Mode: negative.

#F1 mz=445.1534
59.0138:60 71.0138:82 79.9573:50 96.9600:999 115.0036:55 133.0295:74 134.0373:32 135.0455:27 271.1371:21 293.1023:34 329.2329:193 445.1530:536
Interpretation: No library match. Tentative formulas, best first: C20H29O9S-, score 0.26. By mass alone: 115.0036 C4H3O4-, 71.0138 C3H3O2-, 59.0138 C2H3O2-. CE 27.5.

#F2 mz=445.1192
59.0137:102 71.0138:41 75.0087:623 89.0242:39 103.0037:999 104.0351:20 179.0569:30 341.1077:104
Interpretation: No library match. No confident formula. By mass alone: 103.0037 C3H3O4-, 75.0087 C2H3O3-, 59.0137 C2H3O2-. CE 27.5.

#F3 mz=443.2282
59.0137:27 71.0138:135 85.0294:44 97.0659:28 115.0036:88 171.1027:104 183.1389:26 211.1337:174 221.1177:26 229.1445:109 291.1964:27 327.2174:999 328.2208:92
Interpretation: Likely formula C22H36O9 ([M-H]-, ion C22H35O9-). CE 27.5.

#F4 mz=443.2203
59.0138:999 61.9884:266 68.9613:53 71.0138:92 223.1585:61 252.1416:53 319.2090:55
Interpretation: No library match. No confident formula. By mass alone: 71.0138 C3H3O2-, 59.0138 C2H3O2-. CE 27.5.

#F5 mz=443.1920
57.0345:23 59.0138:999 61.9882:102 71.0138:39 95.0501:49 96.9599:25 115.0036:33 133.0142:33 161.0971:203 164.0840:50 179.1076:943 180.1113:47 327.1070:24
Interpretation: Ion formula probably C21H31O10-. Confidence 0.87. CE 27.5.
Fragment ions: 59.0138 = C2H3O2-; 95.0501 = C6H7O-; 161.0971 = C11H13O-; 179.1076 = C11H15O2-

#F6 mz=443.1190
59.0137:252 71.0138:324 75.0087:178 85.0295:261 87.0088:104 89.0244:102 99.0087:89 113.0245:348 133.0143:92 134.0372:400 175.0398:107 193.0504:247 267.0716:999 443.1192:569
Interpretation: Composition C19H23O12-; not identified further. Confidence 1.00. CE 27.5.
Fragment ions: 59.0137 = C2H3O2-; 71.0138 = C3H3O2-; 75.0087 = C2H3O3-; 85.0295 = C4H5O2-; 87.0088 = C3H3O3-; 89.0244 = C3H5O3-; 99.0087 = C4H3O3-; 113.0245 = C5H5O3-; 133.0143 = C4H5O5-; 134.0372 = C8H6O2-•; 175.0398 = C10H7O3-; 193.0504 = C10H9O4-; 443.1192 = C19H23O12- (precursor)

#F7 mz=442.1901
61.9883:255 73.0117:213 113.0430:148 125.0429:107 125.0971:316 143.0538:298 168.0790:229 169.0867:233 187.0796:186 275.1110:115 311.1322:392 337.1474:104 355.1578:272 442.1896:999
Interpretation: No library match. No confident formula. By mass alone: 125.0971 C8H13O-. CE 27.5.

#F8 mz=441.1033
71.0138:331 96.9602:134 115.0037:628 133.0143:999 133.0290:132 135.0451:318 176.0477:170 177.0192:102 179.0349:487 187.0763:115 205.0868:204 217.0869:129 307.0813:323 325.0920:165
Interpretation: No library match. Tentative formulas, best first: C13H22N4O11P-, score 0.49. By mass alone: 115.0037 C4H3O4-, 71.0138 C3H3O2-. CE 27.5.

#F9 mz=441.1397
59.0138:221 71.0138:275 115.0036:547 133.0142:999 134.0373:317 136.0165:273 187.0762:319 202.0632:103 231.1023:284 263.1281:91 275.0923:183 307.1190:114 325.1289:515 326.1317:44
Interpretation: Ion formula probably C20H25O11-. Confidence 0.65. CE 27.5.
Fragment ions: 59.0138 = C2H3O2-; 71.0138 = C3H3O2-; 115.0036 = C4H3O4-; 133.0142 = C4H5O5-; 134.0373 = C8H6O2-•; 136.0165 = C7H4O3-•; 187.0762 = C12H11O2-; 202.0632 = C12H10O3-•; 231.1023 = C14H15O3-; 275.0923 = C15H15O5-; 307.1190 = C16H19O6-

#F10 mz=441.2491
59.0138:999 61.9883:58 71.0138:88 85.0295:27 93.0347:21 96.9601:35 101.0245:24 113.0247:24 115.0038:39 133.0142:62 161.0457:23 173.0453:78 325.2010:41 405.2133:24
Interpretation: Likely formula C23H38O8 ([M-H]-, ion C23H37O8-). Confidence 0.90. CE 27.5.
Fragment ions: 59.0138 = C2H3O2-; 71.0138 = C3H3O2-; 133.0142 = C4H5O5-; 173.0453 = C7H9O5-

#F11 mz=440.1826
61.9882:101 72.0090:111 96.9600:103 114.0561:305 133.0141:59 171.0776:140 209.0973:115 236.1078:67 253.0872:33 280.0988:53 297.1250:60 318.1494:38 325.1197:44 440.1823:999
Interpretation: Ion formula probably C23H26N3O6-. Confidence 0.72. CE 27.5.
Fragment ions: 72.0090 = C2H2NO2-; 114.0561 = C5H8NO2-; 133.0141 = C4H5O5-; 171.0776 = C7H11N2O3-; 209.0973 = C15H13O-; 236.1078 = C16H14NO-; 253.0872 = C16H13O3-; 280.0988 = C17H14NO3-; 297.1250 = C17H17N2O3-; 325.1197 = C18H17N2O4-; 440.1823 = C23H26N3O6- (precursor)

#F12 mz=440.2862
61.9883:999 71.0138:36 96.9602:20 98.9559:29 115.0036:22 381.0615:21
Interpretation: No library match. Tentative formulas, best first: C20H42NO9-, score 0.82. CE 27.5.

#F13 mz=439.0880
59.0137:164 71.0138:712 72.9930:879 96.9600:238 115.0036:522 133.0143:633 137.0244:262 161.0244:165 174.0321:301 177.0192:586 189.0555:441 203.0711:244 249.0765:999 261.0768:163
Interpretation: Composition C19H19O12-; not identified further. Confidence 0.93. CE 27.5.
Fragment ions: 59.0137 = C2H3O2-; 71.0138 = C3H3O2-; 72.9930 = C2HO3-; 115.0036 = C4H3O4-; 133.0143 = C4H5O5-; 137.0244 = C7H5O3-; 161.0244 = C9H5O3-; 174.0321 = C10H6O3-•; 177.0192 = C9H5O4-; 189.0555 = C11H9O3-; 203.0711 = C12H11O3-; 261.0768 = C14H13O5-

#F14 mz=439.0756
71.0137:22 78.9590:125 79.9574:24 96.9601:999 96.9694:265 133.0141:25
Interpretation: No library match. Tentative formulas, best first: C17H19N4O6S2-, score 0.33. CE 27.5.

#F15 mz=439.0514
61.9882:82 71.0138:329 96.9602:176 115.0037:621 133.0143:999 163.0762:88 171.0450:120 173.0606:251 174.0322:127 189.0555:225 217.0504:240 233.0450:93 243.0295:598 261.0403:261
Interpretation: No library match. Tentative formulas, best first: C12H16N4O12P-, score 0.35. By mass alone: 115.0037 C4H3O4-, 71.0138 C3H3O2-. CE 27.5.

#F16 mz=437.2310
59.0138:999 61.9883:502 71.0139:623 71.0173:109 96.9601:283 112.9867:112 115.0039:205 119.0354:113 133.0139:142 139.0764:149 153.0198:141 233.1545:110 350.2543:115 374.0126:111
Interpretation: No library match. No confident formula. By mass alone: 119.0354 C4H7O4-, 115.0039 C4H3O4-, 71.0139 C3H3O2-, 59.0138 C2H3O2-. CE 27.5.

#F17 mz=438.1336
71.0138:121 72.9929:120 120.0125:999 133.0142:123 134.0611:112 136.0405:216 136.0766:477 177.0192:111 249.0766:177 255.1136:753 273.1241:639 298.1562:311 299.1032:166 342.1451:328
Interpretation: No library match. No confident formula. By mass alone: 134.0611 C8H8NO-, 72.9929 C2HO3-, 71.0138 C3H3O2-. CE 27.5.

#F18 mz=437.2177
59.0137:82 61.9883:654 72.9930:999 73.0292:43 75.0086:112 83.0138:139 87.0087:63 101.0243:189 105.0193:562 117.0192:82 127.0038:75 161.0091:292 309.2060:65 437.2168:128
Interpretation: Ion formula probably C23H33O8-. Confidence 0.65. CE 27.5.
Fragment ions: 59.0137 = C2H3O2-; 72.9930 = C2HO3-; 73.0292 = C3H5O2-; 75.0086 = C2H3O3-; 83.0138 = C4H3O2-; 87.0087 = C3H3O3-; 101.0243 = C4H5O3-; 105.0193 = C3H5O4-; 117.0192 = C4H5O4-; 127.0038 = C5H3O4-; 161.0091 = C5H5O6-; 437.2168 = C23H33O8- (precursor)

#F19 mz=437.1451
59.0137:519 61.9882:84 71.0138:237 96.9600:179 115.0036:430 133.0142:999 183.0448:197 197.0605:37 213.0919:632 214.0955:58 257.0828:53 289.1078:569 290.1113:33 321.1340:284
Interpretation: Likely formula C21H26O10 ([M-H]-, ion C21H25O10-). Confidence 0.89. CE 27.5.
Fragment ions: 59.0137 = C2H3O2-; 71.0138 = C3H3O2-; 115.0036 = C4H3O4-; 133.0142 = C4H5O5-; 183.0448 = C12H7O2-; 213.0919 = C14H13O2-; 257.0828 = C15H13O4-

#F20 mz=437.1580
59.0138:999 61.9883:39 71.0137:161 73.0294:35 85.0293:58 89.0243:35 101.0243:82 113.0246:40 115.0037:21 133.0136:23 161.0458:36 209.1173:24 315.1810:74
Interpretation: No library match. No confident formula. By mass alone: 101.0243 C4H5O3-, 85.0293 C4H5O2-, 71.0137 C3H3O2-, 59.0138 C2H3O2-. CE 27.5.

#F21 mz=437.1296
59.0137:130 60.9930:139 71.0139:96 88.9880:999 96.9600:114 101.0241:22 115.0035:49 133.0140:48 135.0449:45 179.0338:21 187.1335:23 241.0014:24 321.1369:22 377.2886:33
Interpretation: Ion formula probably C17H25O13-. Confidence 0.63. CE 27.5.
Fragment ions: 59.0137 = C2H3O2-; 60.9930 = CHO3-; 71.0139 = C3H3O2-; 88.9880 = C2HO4-; 115.0035 = C4H3O4-; 133.0140 = C4H5O5-; 135.0449 = C8H7O2-

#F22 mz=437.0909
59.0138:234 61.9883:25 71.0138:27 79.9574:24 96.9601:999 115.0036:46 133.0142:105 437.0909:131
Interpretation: Likely formula C20H22O9S ([M-H]-, ion C20H21O9S-). Confidence 0.81. CE 27.5.
Fragment ions: 59.0138 = C2H3O2-; 96.9601 = HO4S-; 115.0036 = C4H3O4-; 133.0142 = C4H5O5-; 437.0909 = C20H21O9S- (precursor)
Chance of each structure for C20H22O9S [M-H]-: COc1cc(C2Oc3c(OC)cc(C=CCO)cc3C2COS(=O)(=O)O)ccc1O (in silico) (11%); COc1cc2ccc1Oc1cc(ccc1O)C(O)CC(=O)CCCC2OS(=O)(=O)O (3%); COc1cc(C2Oc3c(OC)cc(C4(O)CC4)cc3C2COS(=O)(=O)O)ccc1O (in silico) (3%); other (83%)

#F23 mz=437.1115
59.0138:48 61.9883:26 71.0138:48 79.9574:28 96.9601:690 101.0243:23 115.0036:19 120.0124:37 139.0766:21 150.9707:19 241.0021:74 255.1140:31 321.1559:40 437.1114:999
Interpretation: Likely formula C17H26O11S ([M-H]-, ion C17H25O11S-). Confidence 0.89. CE 27.5.
Fragment ions: 59.0138 = C2H3O2-; 71.0138 = C3H3O2-; 96.9601 = HO4S-; 241.0021 = C6H9O8S-; 321.1559 = C14H25O8-; 437.1114 = C17H25O11S- (precursor)

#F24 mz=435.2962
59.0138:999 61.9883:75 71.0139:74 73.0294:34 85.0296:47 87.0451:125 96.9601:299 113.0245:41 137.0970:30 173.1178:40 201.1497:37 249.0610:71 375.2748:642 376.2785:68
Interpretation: Ion formula probably C22H43O8-. Confidence 0.78. CE 27.5.
Fragment ions: 59.0138 = C2H3O2-; 71.0139 = C3H3O2-; 85.0296 = C4H5O2-; 87.0451 = C4H7O2-; 113.0245 = C5H5O3-

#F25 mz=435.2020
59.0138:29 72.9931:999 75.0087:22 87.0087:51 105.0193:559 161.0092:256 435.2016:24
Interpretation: Ion formula probably C23H31O8-. Confidence 0.51. CE 27.5.
Fragment ions: 72.9931 = C2HO3-; 87.0087 = C3H3O3-; 105.0193 = C3H5O4-; 161.0092 = C5H5O6-; 435.2016 = C23H31O8- (precursor)

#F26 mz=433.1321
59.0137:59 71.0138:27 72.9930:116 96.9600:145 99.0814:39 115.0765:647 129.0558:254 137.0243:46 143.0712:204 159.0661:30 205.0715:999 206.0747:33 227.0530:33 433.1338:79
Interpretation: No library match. No confident formula. By mass alone: 129.0558 C6H9O3-, 115.0765 C6H11O2-, 72.9930 C2HO3-, 59.0137 C2H3O2-. CE 27.5.

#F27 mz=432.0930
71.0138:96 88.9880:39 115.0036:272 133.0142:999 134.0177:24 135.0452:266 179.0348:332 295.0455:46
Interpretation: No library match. No confident formula. By mass alone: 115.0036 C4H3O4-, 71.0138 C3H3O2-. CE 27.5.

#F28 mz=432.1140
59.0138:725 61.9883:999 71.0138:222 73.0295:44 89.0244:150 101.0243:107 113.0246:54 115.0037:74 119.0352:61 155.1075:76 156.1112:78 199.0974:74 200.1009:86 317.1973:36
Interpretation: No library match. No confident formula. By mass alone: 119.0352 C4H7O4-, 115.0037 C4H3O4-, 113.0246 C5H5O3-, 101.0243 C4H5O3-, 89.0244 C3H5O3-, 71.0138 C3H3O2-, 59.0138 C2H3O2-. Often a marker: 89.0244 (lactate); isomers are possible. CE 27.5.

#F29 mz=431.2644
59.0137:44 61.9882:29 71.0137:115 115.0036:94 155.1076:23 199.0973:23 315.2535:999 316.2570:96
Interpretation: Likely formula C22H40O8 ([M-H]-, ion C22H39O8-). CE 27.5.

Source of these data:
Species named by the depositors: Solanum nigrum
MS platform: Q Exactive
Dataset: Reference metabolome of Solanum nigrum, several tissues, redundant spectra removed
